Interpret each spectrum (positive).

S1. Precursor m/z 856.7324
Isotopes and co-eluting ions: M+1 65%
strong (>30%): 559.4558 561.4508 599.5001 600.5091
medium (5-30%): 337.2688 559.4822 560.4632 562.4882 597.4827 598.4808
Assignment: Ion formula probably C54H98NO6+. Class: Glycerolipids. It comes off at 8.0 min. Collision energy 20.
Fragment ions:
- 561.4508 C35H61O5+
- 598.4808 C38H64NO4+
- 599.5001 C39H67O4+
- 600.5091 C39H68O4+•

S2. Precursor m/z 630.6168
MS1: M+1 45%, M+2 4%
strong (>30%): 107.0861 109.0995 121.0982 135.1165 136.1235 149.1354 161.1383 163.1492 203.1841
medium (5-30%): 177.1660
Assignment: Ion formula probably C42H80NO2+. It comes off at 8.4 min. Collision energy 20.

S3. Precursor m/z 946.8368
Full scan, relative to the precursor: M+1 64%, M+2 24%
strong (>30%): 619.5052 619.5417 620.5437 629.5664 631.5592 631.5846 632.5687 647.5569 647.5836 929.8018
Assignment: Ion formula probably C59H112NO7+. It comes off at 8.4 min. Collision energy 20.
Fragment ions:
- 620.5437 C35H74NO7+
- 631.5846 C38H79O6+
- 647.5569 C41H75O5+
- 647.5836 C38H79O7+

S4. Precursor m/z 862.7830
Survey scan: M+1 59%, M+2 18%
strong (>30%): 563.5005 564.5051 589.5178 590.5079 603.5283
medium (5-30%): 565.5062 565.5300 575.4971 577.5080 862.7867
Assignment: Composition C54H104NO6+; not identified further. This scan alone may not settle the call. It comes off at 9.0 min. Collision energy 20.

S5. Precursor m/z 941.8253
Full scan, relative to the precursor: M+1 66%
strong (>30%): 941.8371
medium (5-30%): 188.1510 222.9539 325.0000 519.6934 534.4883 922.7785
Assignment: Ion formula probably C59H109N2O6+. This ion alone may not settle the call. It comes off at 9.0 min. Collision energy 20.

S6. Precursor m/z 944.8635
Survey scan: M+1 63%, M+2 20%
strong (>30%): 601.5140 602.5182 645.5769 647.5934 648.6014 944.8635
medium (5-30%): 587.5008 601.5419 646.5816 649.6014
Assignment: Composition C60H114NO6+; not identified further. Class: Glycerolipids. This scan alone may not settle the call. It comes off at 10.1 min. Collision energy 20.
Fragment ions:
- 587.5008 C38H67O4+
- 601.5419 C36H73O6+
- 647.5934 C42H79O4+
- 944.8635 precursor

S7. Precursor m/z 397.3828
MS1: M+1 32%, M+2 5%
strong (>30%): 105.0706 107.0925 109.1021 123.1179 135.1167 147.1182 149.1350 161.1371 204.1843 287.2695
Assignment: Ion formula probably C29H49+. Possibly formed in the source. Much of the strong signal is not assigned to this ion. It comes off at 10.1 min. Collision energy 20.

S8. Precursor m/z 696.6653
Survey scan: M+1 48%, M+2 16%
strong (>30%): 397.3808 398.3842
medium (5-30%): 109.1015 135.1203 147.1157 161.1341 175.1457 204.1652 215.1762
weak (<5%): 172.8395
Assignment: [M+NH4]+ of C47H82O2; probably SE 29:1/18:1, CCCCCCCCC=CCCCCCCCC(=O)OC1CCC2(C)C(=CCC3C2CCC2(C)C(C(C)CCC(CC)C(C)C)CCC32)C1 or a near isomer. This scan alone may not settle the call. It comes off at 10.1 min. Collision energy 20.
Candidates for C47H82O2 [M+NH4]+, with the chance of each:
- SE 29:1/18:1, CCCCCCCCC=CCCCCCCCC(=O)OC1CCC2(C)C(=CCC3C2CCC2(C)C(C(C)CCC(CC)C(C)C)CCC32)C1 0.14
- CCCCCCCCCCCCCCCCCCC(=O)OC1CCC2(C)C(=CCC3C2CCC2(C)C(C(C)C=CC(C)C(C)C)CCC32)C1 0.08
- CCCCCCCCCC=CCCCCCCCC(=O)OC1CCC2(C)C(=CCC3C2CCC2(C)C(C(C)CCC(C)C(C)C)CCC32)C1 0.05
- none of these 0.73
Fragment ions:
- 109.1015 C8H13+
- 397.3808 C29H49+

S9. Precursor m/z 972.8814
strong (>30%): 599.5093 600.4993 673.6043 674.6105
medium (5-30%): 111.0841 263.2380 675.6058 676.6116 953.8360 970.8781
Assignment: Composition C62H116NO6+; not identified further. Class: Glycerolipids. What was isolated is the M+2 isotope of that ion. It comes off at 10.3 min. Collision energy 20.

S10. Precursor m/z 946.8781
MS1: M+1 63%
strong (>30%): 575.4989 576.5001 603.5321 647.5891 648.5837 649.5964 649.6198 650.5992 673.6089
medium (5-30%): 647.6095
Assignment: Composition C60H116NO6+; not identified further. This scan alone may not settle the call. It comes off at 10.5 min. Collision energy 20.

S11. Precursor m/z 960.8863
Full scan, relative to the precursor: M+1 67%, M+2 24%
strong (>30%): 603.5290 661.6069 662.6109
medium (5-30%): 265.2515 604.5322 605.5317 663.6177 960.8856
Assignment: Composition C61H118NO6+; not identified further. This scan alone may not settle the call. It comes off at 10.7 min. Collision energy 20.

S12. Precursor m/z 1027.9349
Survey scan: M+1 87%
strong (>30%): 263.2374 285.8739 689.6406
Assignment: Composition C65H123N2O6+; not identified further. This ion alone may not settle the call. It comes off at 10.9 min. Collision energy 20.
Fragment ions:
- 263.2374 C18H31O+

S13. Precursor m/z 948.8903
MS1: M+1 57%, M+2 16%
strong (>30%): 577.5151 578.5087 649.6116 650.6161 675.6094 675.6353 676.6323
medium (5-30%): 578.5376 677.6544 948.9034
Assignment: Composition C60H118NO6+; not identified further. This scan alone may not settle the call. It comes off at 10.9 min. Collision energy 20.

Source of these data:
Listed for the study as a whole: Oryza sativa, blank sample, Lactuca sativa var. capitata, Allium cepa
Instrument: Waters Xevo G2 Q-Tof
Sample metadata: organism: Fagopyrum esculentum; cultivar: Shinsyu oosoba; tissue: seed
Title: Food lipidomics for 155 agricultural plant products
